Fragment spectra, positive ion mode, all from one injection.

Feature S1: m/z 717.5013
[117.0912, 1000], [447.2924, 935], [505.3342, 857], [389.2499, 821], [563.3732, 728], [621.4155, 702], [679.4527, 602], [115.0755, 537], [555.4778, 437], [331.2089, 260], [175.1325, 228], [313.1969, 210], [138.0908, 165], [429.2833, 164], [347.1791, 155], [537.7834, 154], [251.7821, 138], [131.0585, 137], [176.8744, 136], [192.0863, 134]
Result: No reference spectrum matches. Formula: undetermined. By mass alone: 117.0912 C6H13O2+, 115.0755 C6H11O2+. Retention 7.5 min.

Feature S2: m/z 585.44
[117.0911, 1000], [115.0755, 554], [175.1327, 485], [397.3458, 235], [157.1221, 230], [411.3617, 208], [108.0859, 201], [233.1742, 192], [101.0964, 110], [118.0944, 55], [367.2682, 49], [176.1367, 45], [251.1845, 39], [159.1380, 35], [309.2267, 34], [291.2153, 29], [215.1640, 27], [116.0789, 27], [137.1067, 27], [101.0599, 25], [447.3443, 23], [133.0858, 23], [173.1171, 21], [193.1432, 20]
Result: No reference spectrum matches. Formula: undetermined. By mass alone: 117.0911 C6H13O2+, 115.0755 C6H11O2+, 101.0964 C6H13O+. Retention 8.2 min.

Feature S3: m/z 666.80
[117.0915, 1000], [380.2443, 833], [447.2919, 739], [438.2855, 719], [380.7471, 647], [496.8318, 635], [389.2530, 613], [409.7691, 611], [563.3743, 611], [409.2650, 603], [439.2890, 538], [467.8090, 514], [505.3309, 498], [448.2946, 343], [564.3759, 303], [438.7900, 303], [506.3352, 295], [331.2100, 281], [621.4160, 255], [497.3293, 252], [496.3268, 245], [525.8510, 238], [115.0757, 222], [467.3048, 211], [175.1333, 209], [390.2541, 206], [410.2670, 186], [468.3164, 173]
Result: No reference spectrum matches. Formula: undetermined. By mass alone: 117.0915 C6H13O2+, 115.0757 C6H11O2+. Retention 8.7 min.

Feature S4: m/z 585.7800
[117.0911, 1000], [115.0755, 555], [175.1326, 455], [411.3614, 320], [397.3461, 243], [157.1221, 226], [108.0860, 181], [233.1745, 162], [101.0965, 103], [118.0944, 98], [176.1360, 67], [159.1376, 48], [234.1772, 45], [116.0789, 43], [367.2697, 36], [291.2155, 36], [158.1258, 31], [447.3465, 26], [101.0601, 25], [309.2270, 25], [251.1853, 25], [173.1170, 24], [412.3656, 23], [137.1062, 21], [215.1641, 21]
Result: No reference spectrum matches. Formula: undetermined. By mass alone: 117.0911 C6H13O2+, 115.0755 C6H11O2+, 101.0965 C6H13O+. Retention 8.2 min.

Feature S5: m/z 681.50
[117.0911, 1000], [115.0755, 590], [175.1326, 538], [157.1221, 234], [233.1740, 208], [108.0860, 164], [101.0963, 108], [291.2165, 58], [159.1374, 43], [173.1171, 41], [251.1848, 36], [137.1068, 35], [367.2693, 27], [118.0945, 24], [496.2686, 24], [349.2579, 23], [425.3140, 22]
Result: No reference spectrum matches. Formula: undetermined. By mass alone: 117.0911 C6H13O2+, 115.0755 C6H11O2+, 101.0963 C6H13O+. Retention 8.8 min.

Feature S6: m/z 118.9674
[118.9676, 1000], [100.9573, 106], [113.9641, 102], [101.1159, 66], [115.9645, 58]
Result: Likely inorganic or metal-containing ion. Retention 11.6 min.

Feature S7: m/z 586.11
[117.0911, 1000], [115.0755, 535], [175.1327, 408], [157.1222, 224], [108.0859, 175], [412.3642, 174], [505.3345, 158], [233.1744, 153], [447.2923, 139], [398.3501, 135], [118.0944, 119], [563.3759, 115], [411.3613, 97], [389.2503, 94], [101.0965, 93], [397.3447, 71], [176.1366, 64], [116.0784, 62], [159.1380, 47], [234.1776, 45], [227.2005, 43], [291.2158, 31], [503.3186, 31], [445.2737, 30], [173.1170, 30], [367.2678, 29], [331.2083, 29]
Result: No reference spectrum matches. Formula: undetermined. By mass alone: 117.0911 C6H13O2+, 115.0755 C6H11O2+, 101.0965 C6H13O+. Retention 8.2 min.

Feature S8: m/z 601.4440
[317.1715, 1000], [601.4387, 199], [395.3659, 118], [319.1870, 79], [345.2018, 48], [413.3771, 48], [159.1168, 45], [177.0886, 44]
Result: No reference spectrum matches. Formula: undetermined. Retention 8.0 min.

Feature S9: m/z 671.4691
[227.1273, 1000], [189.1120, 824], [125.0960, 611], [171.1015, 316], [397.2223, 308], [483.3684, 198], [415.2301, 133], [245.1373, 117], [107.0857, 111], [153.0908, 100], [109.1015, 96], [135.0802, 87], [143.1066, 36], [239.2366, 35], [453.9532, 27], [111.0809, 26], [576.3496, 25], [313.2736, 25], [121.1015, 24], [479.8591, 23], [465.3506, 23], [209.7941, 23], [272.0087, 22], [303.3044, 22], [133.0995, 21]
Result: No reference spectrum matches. Formula: undetermined. By mass alone: 109.1015 C8H13+, 107.0857 C8H11+. Retention 7.6 min.

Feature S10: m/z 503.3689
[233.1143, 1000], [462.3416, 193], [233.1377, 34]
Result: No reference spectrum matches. Formula: undetermined. Retention 7.9 min.

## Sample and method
Listed for the study as a whole: Homo sapiens, Felis catus
Instrument: qExactive
Extract: 70% methanol swab extract
Method: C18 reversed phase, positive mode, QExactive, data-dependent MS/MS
Data set: Fermentation Festival Samples GNPS
Tags: Fermentation
